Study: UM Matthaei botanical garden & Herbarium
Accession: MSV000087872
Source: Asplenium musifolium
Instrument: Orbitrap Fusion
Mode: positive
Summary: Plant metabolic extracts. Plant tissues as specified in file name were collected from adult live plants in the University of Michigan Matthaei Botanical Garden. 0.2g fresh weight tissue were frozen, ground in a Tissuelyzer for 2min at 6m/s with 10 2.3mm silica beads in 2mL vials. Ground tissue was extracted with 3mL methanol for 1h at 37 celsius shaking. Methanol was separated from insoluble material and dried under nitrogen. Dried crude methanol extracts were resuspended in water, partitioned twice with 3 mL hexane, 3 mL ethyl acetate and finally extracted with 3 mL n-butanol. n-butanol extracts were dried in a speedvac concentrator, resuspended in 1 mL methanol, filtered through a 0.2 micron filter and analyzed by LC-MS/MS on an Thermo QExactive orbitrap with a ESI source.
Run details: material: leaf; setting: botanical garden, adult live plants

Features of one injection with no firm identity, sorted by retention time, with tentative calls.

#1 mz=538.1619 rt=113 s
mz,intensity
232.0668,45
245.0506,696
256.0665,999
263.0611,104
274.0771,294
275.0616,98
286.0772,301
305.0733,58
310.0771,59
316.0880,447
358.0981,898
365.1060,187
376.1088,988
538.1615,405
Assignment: Losses from the precursor: C6H10O5 to 376.1088, C6H12O6 to 358.0981. No confident formula. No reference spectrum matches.

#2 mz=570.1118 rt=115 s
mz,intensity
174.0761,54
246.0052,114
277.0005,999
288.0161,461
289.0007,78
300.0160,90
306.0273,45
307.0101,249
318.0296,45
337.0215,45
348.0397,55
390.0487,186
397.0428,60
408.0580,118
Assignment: Losses from the precursor: C6H10O5 to 408.0580, C6H12O6 to 390.0487, C12H20O10 to 246.0052. Fragments with one fitting formula: 174.0761 C7H12NO4+. No confident formula. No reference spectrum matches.

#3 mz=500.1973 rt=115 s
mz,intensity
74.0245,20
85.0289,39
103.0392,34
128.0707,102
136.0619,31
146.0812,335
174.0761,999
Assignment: Fragments with one fitting formula: 174.0761 C7H12NO4+, 146.0812 C6H12NO3+, 128.0707 C6H10NO2+. Candidate ion formulas, none certain: C19H34NO14+ (88% of fragment height). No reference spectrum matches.

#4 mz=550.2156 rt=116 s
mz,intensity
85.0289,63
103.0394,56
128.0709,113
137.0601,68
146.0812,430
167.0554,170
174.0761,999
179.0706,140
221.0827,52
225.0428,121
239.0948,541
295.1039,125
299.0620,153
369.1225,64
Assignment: Fragments with one fitting formula: 174.0761 C7H12NO4+, 146.0812 C6H12NO3+, 137.0601 C8H9O2+, 128.0709 C6H10NO2+, 103.0394 C4H7O3+, 85.0289 C4H5O2+. No confident formula. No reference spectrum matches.

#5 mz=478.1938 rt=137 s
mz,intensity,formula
85.0290,168,C4H5O2+
86.0970,531,C5H12N+
132.1020,999,C6H14NO2+
145.0494,76,C6H9O4+
161.0598,79,C10H9O2+
165.0542,198,C9H9O3+
173.0597,106,C11H9O2+
177.0548,229,C10H9O3+
203.0707,93,C12H11O3+
221.0811,241,C12H13O4+
227.0698,104,C14H11O3+
245.0801,207,C14H13O4+
263.0928,81,
281.1018,697,C14H17O6+
Assignment: Best ion formula, uncertain: C20H32NO12+. This ion alone may not settle the call.

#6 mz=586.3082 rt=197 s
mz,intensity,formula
85.0291,100,C4H5O2+
121.1015,51,C9H13+
127.0392,46,C6H7O3+
137.0601,52,C8H9O2+
145.0495,105,C6H9O4+
151.1119,127,C10H15O+
163.0603,52,C6H11O5+
163.1482,33,
167.0704,37,
167.1427,130,C11H19O+
209.1536,999,C13H21O2+
217.0858,55,C13H13O3+
353.1380,38,
371.1481,55,
Assignment: Ion C25H48NO14+, likely [M+NH4]+ of C25H44O14; structure open.

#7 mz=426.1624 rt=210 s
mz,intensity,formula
113.0600,68,C6H9O2+
136.0618,999,C5H6N5+
159.0651,135,C7H11O4+
291.1073,77,C12H19O8+
426.1612,171,C17H24N5O8+ precursor
Assignment: Ion C17H24N5O8+, likely [M+H]+ of C17H23N5O8; structure open.

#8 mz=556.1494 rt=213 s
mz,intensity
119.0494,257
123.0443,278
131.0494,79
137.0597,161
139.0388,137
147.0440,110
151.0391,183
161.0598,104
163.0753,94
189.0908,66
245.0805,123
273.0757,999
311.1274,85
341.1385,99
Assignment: Fragments with one fitting formula: 139.0388 C7H7O3+, 137.0597 C8H9O2+, 123.0443 C7H7O2+. Candidate ion formulas, none certain: C24H30NO12S+ (97% of fragment height). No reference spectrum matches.
